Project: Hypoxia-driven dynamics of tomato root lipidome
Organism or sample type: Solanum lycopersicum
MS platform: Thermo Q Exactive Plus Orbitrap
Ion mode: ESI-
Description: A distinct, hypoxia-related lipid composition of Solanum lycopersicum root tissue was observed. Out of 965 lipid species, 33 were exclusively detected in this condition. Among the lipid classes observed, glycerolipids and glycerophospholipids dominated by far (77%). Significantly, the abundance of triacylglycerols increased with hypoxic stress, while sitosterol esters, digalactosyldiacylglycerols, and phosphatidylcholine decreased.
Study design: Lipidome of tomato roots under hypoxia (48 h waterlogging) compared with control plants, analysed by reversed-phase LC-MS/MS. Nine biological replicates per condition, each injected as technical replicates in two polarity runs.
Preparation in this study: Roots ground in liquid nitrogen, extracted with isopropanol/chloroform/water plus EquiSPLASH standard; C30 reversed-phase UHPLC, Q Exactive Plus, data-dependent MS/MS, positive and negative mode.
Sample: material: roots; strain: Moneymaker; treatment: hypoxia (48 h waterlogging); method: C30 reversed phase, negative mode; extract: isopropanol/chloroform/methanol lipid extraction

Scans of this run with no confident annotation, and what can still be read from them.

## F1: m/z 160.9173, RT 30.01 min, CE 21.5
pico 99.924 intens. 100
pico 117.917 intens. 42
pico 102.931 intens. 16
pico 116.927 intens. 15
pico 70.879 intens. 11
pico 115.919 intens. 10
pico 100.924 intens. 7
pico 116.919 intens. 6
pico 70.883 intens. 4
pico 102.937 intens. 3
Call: Likely inorganic or metal-containing ion. The spectrum may be mixed.

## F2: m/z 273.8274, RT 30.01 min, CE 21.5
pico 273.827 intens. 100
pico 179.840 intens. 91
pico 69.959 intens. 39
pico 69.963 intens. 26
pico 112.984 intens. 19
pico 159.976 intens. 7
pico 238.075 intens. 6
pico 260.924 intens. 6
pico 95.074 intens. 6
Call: Likely inorganic or metal-containing ion.

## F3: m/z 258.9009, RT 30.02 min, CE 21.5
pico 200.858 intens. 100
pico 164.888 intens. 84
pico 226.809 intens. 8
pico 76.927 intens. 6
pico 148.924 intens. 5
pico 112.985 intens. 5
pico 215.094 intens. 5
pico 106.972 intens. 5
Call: Likely inorganic or metal-containing ion. This scan alone may not settle the call.

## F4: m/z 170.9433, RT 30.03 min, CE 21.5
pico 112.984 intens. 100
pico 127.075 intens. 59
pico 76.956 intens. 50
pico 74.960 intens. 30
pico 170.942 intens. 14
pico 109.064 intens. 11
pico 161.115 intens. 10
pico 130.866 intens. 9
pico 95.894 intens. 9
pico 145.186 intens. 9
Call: Likely inorganic or metal-containing ion. The spectrum may be mixed.

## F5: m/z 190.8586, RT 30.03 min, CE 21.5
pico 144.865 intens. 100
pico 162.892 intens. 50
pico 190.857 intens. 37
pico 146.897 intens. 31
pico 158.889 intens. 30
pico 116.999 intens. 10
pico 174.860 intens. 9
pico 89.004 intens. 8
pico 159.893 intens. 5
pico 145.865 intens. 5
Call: Likely inorganic or metal-containing ion. The spectrum may be mixed.

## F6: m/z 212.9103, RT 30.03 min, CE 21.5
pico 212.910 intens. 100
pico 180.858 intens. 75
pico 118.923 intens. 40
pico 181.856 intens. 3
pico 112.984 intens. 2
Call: Likely inorganic or metal-containing ion.

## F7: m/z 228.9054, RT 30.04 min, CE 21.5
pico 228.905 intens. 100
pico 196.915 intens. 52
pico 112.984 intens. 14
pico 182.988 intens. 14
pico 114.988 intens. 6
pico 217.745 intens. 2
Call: Likely inorganic or metal-containing ion.

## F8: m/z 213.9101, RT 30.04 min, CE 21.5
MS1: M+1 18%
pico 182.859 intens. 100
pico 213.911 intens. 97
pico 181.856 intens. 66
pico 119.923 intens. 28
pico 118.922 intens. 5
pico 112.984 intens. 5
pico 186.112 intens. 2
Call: Likely inorganic or metal-containing ion.

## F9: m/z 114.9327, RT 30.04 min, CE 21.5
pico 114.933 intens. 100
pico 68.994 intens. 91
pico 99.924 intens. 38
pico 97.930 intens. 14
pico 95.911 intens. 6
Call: Likely inorganic or metal-containing ion. This scan alone may not settle the call. The spectrum may be mixed.

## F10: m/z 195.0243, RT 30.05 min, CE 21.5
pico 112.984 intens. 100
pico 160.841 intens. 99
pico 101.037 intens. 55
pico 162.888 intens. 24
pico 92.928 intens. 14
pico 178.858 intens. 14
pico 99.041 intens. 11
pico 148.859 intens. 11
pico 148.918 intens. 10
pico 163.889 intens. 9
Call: Likely inorganic or metal-containing ion. The spectrum may be mixed.

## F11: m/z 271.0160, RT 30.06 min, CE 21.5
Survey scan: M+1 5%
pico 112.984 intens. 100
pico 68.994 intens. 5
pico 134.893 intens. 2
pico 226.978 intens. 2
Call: Likely inorganic or metal-containing ion.

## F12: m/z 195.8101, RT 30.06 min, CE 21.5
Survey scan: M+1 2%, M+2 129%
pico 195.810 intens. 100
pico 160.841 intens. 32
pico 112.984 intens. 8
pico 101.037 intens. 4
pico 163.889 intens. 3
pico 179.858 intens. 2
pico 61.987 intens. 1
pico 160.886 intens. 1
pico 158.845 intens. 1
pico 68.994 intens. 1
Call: Likely inorganic or metal-containing ion.

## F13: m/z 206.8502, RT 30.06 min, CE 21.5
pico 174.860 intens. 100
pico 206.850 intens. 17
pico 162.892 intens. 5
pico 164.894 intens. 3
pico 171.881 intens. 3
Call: Likely inorganic or metal-containing ion.

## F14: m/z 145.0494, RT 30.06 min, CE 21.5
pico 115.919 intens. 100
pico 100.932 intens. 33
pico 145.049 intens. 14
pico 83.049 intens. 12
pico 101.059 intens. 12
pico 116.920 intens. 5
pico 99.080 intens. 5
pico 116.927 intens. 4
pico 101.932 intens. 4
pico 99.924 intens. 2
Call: Likely inorganic or metal-containing ion. The spectrum may be mixed.

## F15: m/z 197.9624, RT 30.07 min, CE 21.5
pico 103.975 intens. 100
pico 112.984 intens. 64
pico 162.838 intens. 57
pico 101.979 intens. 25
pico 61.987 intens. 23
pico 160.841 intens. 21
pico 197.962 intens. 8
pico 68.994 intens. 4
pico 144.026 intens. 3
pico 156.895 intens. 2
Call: Likely inorganic or metal-containing ion. The spectrum may be mixed.

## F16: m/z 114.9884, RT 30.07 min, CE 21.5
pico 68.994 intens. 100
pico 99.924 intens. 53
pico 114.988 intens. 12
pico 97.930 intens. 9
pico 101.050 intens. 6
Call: Likely inorganic or metal-containing ion. This scan alone may not settle the call. The spectrum may be mixed.

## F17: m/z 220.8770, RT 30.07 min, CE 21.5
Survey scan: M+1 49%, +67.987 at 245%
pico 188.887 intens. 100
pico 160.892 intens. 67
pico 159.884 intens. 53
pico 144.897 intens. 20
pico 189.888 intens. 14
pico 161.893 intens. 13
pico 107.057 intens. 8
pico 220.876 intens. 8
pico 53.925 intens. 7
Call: Likely inorganic or metal-containing ion.

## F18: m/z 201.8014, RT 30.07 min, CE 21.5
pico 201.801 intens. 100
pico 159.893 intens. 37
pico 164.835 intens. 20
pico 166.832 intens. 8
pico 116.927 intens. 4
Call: Likely inorganic or metal-containing ion.

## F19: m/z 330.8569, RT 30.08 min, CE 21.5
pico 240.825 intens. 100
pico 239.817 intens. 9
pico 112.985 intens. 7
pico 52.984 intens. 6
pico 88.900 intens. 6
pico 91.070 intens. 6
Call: Likely inorganic or metal-containing ion. This scan alone may not settle the call.

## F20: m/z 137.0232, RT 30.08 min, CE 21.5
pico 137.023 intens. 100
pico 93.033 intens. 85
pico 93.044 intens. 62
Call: Likely inorganic or metal-containing ion. This scan alone may not settle the call. The spectrum may be mixed.

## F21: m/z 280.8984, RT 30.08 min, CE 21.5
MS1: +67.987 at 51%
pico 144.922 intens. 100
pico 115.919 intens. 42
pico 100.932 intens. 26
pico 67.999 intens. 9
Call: Likely inorganic or metal-containing ion.

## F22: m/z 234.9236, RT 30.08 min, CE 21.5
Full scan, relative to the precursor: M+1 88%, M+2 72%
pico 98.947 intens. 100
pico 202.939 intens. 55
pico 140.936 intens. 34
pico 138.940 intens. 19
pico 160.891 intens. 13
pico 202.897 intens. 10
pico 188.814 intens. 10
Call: Likely inorganic or metal-containing ion.

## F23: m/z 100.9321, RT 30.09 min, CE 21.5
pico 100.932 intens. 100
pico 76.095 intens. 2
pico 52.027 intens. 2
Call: Likely inorganic or metal-containing ion. This scan alone may not settle the call.

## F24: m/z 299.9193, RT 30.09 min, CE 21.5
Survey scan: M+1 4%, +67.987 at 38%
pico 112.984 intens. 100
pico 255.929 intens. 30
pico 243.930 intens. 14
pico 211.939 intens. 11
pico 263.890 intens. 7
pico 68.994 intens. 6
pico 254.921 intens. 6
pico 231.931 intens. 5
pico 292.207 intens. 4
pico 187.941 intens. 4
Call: Likely inorganic or metal-containing ion.

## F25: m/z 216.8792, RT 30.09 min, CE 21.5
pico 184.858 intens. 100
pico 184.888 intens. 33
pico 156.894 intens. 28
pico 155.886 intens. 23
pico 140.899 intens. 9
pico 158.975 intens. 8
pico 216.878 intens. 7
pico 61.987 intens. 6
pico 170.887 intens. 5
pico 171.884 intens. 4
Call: Likely inorganic or metal-containing ion. The spectrum may be mixed.

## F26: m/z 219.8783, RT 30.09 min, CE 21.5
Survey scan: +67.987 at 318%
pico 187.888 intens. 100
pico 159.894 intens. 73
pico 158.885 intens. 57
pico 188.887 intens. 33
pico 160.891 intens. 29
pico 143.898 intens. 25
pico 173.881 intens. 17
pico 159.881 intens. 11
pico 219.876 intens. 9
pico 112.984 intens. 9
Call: Likely inorganic or metal-containing ion.

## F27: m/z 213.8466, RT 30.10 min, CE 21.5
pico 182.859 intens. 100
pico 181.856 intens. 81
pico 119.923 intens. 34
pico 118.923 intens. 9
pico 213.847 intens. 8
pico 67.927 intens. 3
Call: Likely inorganic or metal-containing ion. The spectrum may be mixed.

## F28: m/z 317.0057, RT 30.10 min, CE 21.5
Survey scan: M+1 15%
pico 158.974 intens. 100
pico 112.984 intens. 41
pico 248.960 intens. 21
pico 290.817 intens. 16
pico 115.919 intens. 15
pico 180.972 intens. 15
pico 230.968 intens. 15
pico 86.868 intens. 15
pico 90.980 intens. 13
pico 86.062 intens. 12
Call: Likely inorganic or metal-containing ion.

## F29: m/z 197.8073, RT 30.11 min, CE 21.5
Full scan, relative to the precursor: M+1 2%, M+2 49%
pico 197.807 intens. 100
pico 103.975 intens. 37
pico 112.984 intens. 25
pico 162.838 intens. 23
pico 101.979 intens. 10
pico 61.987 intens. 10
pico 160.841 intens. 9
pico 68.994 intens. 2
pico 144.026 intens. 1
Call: Likely inorganic or metal-containing ion.

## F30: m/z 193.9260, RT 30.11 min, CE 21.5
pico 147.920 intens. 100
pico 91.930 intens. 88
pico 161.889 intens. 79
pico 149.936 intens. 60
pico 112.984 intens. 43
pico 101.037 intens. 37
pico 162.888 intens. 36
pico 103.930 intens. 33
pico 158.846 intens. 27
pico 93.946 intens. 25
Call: Likely inorganic or metal-containing ion. The spectrum may be mixed.
